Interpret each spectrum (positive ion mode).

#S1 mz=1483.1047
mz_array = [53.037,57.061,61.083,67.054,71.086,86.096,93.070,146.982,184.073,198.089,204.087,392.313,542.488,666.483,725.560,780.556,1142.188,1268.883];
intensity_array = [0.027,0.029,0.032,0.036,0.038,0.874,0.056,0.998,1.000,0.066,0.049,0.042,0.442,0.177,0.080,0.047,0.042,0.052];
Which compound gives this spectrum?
Fragments with one fitting formula: 93.070 C7H9+, 86.096 C5H12N+. Formula: undetermined. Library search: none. Observed at 8.5 min.

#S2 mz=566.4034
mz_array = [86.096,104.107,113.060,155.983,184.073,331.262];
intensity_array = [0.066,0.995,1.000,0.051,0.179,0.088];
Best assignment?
Fragments with one fitting formula: 113.060 C6H9O2+, 104.107 C5H14NO+, 86.096 C5H12N+. Tentative formulas, best first: C32H56NO7+, score 0.40. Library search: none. Observed at 8.8 min.

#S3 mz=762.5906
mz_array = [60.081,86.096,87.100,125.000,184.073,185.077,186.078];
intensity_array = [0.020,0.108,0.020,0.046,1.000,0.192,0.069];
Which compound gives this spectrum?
Likely the lipid PC 34:1 (C42H82NO8P, [M+H]+). What was isolated is the M+2 isotope of that ion. (p = 0.87). Observed at 9.0 min.

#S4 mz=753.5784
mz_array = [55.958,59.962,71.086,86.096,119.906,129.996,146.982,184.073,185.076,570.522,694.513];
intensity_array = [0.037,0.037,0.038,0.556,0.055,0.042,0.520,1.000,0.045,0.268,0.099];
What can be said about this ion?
Ion formula probably C41H81N2NaO6P+. What was isolated is the M+2 isotope of that ion. (p = 0.53). Observed at 9.0 min.

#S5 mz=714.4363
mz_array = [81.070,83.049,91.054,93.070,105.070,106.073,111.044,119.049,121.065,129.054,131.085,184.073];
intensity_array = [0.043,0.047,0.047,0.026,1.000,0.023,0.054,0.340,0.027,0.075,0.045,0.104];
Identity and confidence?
Fragments with one fitting formula: 129.054 C6H9O3+, 111.044 C6H7O2+, 105.070 C8H9+. Tentative formulas, best first: C44H60NO7+, score 0.36. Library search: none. Observed at 9.0 min.

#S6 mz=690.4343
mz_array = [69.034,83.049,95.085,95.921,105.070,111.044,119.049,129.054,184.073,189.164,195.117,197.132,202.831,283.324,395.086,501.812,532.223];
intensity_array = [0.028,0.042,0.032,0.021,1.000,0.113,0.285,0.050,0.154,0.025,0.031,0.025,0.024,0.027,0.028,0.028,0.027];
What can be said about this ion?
Tentative formulas, best first: C35H65NO10P+, score 0.52. Assuming C35H65NO10P+: peaks explained: 184.073 C5H15NO4P+, 129.054 C6H9O3+, 119.049 C8H7O+, 111.044 C6H7O2+, 105.070 C8H9+, 83.049 C5H7O+. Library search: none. Observed at 9.1 min.

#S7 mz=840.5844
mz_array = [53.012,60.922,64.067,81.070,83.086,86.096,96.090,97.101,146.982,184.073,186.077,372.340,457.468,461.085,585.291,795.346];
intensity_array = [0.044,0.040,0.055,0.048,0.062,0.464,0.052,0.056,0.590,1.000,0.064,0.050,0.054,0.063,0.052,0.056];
assignment = ["","","","C6H9+","C6H11+","C5H12N+","","C7H13+","C2H5NaO4P+","","","","","","",""]
Identity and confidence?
Ion formula probably C48H84NNaO7P+. This scan alone may not settle the call. (p = 0.66). Observed at 9.2 min.
